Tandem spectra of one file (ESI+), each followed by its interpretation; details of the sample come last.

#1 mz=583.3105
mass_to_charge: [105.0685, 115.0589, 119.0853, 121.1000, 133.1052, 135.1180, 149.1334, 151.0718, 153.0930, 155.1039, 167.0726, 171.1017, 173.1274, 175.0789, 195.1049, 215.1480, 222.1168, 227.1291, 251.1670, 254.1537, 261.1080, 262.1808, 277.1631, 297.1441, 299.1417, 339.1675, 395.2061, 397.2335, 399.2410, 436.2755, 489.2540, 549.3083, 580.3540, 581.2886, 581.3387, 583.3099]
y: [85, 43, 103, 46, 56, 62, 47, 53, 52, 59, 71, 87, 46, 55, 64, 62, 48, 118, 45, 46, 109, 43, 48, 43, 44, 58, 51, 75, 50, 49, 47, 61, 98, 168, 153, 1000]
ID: Tentative composition C28H48NaO11+. Another ion of the same compound would help confirm this. Retention time: 257 s.

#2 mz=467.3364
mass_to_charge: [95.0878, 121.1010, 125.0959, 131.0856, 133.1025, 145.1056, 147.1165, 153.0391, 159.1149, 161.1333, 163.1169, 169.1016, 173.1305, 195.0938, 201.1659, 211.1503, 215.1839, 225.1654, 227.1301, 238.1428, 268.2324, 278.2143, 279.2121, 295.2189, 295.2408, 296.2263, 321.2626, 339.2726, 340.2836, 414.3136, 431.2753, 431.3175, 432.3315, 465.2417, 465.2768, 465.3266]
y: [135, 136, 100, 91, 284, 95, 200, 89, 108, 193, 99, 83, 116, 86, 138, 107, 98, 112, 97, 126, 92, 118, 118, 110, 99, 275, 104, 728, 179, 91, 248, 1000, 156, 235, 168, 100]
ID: Composition C27H47O6+; not identified further. A better scan would help confirm this. Retention time: 258 s.

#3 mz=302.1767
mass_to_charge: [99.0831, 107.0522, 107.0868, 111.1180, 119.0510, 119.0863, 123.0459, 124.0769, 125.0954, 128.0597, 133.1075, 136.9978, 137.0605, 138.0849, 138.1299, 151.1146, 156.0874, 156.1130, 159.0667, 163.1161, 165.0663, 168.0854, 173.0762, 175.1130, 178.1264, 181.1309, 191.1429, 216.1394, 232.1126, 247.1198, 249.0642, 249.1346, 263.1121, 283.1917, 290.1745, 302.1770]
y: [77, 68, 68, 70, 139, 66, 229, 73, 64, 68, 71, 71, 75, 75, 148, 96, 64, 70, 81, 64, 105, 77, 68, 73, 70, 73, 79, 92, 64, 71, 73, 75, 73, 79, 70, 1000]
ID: Tentative composition C18H24NO3+. Retention time: 258 s.

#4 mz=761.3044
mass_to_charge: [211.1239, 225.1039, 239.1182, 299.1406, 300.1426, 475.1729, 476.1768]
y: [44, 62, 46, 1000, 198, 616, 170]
assignment: ["C14H15N2+", "C14H13N2O+", "C15H15N2O+", "C17H19N2O3+", null, "C23H27N2O9+", null]
ID: Tentatively Bilirubin glucuronide, C=CC1=C(C)C(=Cc2[nH]c(Cc3[nH]c(C=C4NC(=O)C(C)=C4C=C)c(C)c3CCC(=O)O)c(CCC(=O)OC3OC(C(=O)O)C(O)C(O)C3O)c2C)NC1=O or a related isomer (C39H44N4O12, [M+H]+). (p = 0.52). Retention time: 258 s.
Ranked candidates for C39H44N4O12 [M+H]+: Bilirubin glucuronide, C=CC1=C(C)C(=Cc2[nH]c(Cc3[nH]c(C=C4NC(=O)C(C)=C4C=C)c(C)c3CCC(=O)O)c(CCC(=O)OC3OC(C(=O)O)C(O)C(O)C3O)c2C)NC1=O 0.23 | mono(glucosyluronic acid)bilirubin, C=CC1=C(C)C(=Cc2[nH]c(Cc3[nH]c(C=C4NC(=O)C(C)=C4C=C)c(C)c3CCC(=O)OC3OC(C(=O)O)C(O)C(O)C3O)c(CCC(=O)O)c2C)NC1=O 0.21 | C=CC1=C(C)C(=Cc2[nH]c(Cc3[nH]c(C=C4NC(=O)C(C)=C4C=C)c(C)c3CCC(=O)O)c(CCC(=O)OC3C(O)C(O)OC(C(=O)O)C3O)c2C)NC1=O 0.03 | C=CC1=C(C)C(=Cc2[nH]c(Cc3[nH]c(C=C4NC(=O)C(C)=C4C=C)c(C)c3CCC(=O)O)c(CCC(=O)OC3C(O)OC(C(=O)O)C(O)C3O)c2C)NC1=O 0.03 | not listed 0.50

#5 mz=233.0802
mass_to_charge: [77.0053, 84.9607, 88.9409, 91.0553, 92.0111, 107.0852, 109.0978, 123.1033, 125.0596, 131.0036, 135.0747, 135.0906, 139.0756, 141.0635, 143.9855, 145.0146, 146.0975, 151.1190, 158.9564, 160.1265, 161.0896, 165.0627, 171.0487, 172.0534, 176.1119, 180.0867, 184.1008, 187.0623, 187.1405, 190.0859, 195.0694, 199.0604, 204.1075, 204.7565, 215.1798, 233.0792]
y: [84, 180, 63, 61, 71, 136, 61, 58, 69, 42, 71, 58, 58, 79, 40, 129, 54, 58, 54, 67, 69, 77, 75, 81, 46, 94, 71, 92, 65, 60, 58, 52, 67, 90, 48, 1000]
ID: Tentative composition C11H14NaO4+. A better scan would help confirm this. Retention time: 258 s.

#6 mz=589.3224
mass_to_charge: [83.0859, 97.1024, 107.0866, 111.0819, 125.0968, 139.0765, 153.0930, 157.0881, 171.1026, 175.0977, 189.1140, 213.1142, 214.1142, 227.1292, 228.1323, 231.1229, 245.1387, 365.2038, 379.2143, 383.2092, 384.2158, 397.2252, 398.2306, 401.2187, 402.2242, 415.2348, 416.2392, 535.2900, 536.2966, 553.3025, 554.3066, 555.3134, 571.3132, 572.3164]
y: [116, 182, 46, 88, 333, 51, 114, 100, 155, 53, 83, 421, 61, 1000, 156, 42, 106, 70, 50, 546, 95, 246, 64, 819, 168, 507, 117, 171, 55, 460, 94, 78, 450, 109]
assignment: ["C6H11+", "C7H13+", "C8H11+", "C7H11O+", "C8H13O+", "C8H11O2+", null, null, "C9H15O3+", "C8H15O4+", "C9H17O4+", "C11H17O4+", null, "C12H19O4+", null, "C11H19O5+", "C12H21O5+", null, "C21H31O6+", "C20H31O7+", null, "C21H33O7+", null, "C20H33O8+", null, "C21H35O8+", null, null, null, "C29H45O10+ (loss of 2 H2O)", null, null, "C29H47O11+ (loss of H2O)", null]
ID: Tentative composition C29H49O12+. Retention time: 260 s.

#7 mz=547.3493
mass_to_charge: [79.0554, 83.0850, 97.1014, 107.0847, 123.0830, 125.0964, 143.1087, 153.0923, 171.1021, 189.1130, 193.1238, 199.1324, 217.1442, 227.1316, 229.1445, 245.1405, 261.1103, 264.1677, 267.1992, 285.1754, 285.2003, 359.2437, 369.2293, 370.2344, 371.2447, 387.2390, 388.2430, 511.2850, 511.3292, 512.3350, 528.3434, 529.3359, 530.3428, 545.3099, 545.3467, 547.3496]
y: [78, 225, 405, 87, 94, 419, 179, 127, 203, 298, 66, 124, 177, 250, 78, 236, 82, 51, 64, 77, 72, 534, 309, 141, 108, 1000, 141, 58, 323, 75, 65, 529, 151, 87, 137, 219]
assignment: ["C6H7+", null, "C7H13+", null, null, "C8H13O+", null, "C9H13O2+", "C9H15O3+", "C9H17O4+", "C12H17O2+", null, "C11H21O4+", null, "C12H21O4+", "C12H21O5+", null, null, null, null, null, "C19H35O6+", "C20H33O6+", null, "C20H35O6+", "C20H35O7+", null, null, "C28H47O8+ (loss of 2 H2O)", null, null, null, null, null, null, "C28H51O10+ precursor"]
ID: Tentative composition C28H51O10+. Retention time: 261 s.

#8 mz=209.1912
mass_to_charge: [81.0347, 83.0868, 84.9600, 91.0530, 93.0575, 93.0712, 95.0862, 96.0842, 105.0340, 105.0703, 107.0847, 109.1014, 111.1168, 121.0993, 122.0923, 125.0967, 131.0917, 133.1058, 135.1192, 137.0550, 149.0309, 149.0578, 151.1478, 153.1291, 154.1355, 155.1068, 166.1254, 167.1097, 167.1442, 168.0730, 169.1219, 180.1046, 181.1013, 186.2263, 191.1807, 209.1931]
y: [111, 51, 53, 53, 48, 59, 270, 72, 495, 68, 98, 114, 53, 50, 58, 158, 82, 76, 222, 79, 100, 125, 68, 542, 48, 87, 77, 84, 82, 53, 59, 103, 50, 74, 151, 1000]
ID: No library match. Tentative formulas, best first: C14H25O+ (50% of fragment height). If C14H25O+: main product ions: 191.1807 C14H23+, 167.1442 C11H19O+, 153.1291 C10H17O+, 125.0967 C8H13O+, 111.1168 C8H15+, 109.1014 C8H13+, 105.0703 C8H9+, 95.0862 C7H11+, 93.0712 C7H9+, 83.0868 C6H11+, 81.0347 C5H5O+. Losses from the precursor: H2O to 191.1807, C3H6 to 167.1442, C4H8 to 153.1291. Retention time: 262 s.

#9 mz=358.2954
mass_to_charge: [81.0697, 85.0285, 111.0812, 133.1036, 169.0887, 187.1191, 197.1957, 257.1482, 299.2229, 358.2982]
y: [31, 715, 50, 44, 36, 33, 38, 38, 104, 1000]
assignment: ["C6H9+", "C4H5O2+", "C7H11O+", null, null, null, null, null, "C17H31O4+ (loss of C3H9N)", "C20H40NO4+ precursor"]
ID: Composition C20H40NO4+; not identified further. A better scan would help confirm this. (p = 0.97). Retention time: 263 s.

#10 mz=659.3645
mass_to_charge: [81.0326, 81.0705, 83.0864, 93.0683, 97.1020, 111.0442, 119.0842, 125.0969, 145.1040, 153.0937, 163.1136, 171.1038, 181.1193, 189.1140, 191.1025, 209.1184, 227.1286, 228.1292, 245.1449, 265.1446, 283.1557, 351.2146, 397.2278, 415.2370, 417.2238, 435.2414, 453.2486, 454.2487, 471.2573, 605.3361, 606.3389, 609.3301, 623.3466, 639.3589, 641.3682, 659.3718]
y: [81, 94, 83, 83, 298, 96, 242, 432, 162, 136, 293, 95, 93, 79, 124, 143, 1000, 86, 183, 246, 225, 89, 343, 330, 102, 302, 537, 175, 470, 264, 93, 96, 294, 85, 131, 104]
assignment: [null, "C6H9+", "C6H11+", null, "C7H13+", "C6H7O2+", null, "C8H13O+", null, null, "C11H15O+", null, null, "C9H17O4+", null, "C12H17O3+", "C12H19O4+", null, null, "C15H21O4+", "C15H23O5+", "C27H27+", null, "C21H35O8+", null, "C24H35O7+", null, null, null, "C33H49O10+ (loss of 3 H2O)", null, "C32H49O11+ (loss of CH6O2)", "C33H51O11+ (loss of 2 H2O)", null, null, "C33H55O13+ precursor"]
ID: Tentative composition C33H55O13+. A better scan would help confirm this. (p = 0.69). Retention time: 264 s.

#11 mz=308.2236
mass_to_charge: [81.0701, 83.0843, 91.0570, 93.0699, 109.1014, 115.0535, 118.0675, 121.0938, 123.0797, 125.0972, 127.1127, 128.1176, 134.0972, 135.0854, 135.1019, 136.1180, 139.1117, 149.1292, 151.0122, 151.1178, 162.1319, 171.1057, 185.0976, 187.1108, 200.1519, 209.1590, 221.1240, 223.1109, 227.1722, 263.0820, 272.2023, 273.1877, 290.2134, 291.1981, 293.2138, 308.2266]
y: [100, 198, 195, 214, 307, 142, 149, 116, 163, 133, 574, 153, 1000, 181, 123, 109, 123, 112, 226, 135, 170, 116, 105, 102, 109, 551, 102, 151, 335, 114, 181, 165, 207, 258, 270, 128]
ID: Composition C18H30NO3+; not identified further. Retention time: 264 s.

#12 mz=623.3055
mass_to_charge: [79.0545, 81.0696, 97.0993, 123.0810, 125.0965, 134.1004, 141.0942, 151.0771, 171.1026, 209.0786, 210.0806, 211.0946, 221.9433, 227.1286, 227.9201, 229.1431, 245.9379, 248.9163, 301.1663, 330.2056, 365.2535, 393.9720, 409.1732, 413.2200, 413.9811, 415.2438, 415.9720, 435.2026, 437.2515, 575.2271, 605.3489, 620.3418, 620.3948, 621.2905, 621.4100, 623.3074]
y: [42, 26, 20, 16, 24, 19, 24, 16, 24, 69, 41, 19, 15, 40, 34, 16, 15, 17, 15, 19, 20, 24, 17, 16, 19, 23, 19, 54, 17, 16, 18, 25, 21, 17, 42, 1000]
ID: Tentative composition C30H48NaO12+. Another ion of the same compound would help confirm this. Retention time: 265 s.

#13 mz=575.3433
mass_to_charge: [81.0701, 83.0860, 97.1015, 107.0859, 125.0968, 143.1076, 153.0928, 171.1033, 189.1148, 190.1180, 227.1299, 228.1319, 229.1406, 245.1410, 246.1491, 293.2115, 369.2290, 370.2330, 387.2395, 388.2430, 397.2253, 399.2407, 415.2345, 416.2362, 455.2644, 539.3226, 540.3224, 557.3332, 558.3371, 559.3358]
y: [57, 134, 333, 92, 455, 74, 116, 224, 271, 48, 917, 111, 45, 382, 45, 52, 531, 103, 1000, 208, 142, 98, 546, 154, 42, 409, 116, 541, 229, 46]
assignment: ["C6H9+", "C6H11+", "C7H13+", "C8H11+", "C8H13O+", "C8H15O2+", "C9H13O2+", "C9H15O3+", null, null, "C12H19O4+", null, null, "C12H21O5+", null, "C18H29O3+", "C20H33O6+", null, "C20H35O7+", null, "C21H33O7+", "C21H35O7+", "C21H35O8+", null, "C24H39O8+", "C29H47O9+ (loss of 2 H2O)", null, "C29H49O10+ (loss of H2O)", null, null]
ID: Tentative composition C29H51O11+. Retention time: 266 s.

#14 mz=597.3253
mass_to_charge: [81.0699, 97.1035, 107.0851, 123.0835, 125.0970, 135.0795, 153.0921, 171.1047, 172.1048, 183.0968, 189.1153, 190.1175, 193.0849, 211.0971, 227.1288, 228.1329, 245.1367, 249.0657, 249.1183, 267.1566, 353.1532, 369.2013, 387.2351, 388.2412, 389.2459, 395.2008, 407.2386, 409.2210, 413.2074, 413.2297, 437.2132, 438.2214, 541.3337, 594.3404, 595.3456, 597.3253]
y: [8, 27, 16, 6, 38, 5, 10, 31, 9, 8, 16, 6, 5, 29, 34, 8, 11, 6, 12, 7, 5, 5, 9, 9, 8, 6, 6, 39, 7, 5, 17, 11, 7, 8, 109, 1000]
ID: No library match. No confident formula. By mass alone: 125.0970 C8H13O+, 81.0699 C6H9+. Retention time: 266 s.

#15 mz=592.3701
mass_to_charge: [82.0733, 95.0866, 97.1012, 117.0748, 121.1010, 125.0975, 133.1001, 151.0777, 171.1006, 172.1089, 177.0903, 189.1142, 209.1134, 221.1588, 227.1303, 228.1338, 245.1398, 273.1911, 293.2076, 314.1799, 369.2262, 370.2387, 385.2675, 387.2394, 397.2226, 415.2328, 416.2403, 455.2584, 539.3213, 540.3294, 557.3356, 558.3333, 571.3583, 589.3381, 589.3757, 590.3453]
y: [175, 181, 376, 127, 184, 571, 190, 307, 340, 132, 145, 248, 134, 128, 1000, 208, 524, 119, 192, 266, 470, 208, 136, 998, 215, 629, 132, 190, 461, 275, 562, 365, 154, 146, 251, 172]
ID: Composition C29H54NO11+; not identified further. A better scan would help confirm this. Retention time: 268 s.

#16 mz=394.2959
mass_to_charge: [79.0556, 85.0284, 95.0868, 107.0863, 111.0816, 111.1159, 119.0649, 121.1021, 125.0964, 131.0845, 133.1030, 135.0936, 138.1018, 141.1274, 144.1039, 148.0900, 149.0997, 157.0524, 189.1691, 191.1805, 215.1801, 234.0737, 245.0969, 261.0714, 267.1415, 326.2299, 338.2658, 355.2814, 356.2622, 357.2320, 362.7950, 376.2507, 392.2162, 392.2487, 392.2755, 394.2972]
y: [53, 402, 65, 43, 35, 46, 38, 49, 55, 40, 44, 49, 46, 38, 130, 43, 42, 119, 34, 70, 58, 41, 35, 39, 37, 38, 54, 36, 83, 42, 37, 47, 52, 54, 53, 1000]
assignment: ["C6H7+", "C4H5O2+", "C7H11+", "C8H11+", "C7H11O+", null, null, "C9H13+", "C8H13O+", null, null, null, null, "C9H17O+", null, "C10H12O+•", null, "C10H7NO+•", null, "C14H23+", "C16H23+", null, null, null, null, null, null, null, null, null, null, null, null, null, null, "C23H40NO4+ precursor"]
ID: Tentative composition C23H40NO4+. A better scan would help confirm this. (p = 0.86). Retention time: 269 s.

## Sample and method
Organism: Homo sapiens
Acquired on: maXis
Run details: clinical group: rotavirus vaccine responder; extract: 90% ethanol; treatment: antibiotic use: Never; material: stool; cesarean delivery: No
Data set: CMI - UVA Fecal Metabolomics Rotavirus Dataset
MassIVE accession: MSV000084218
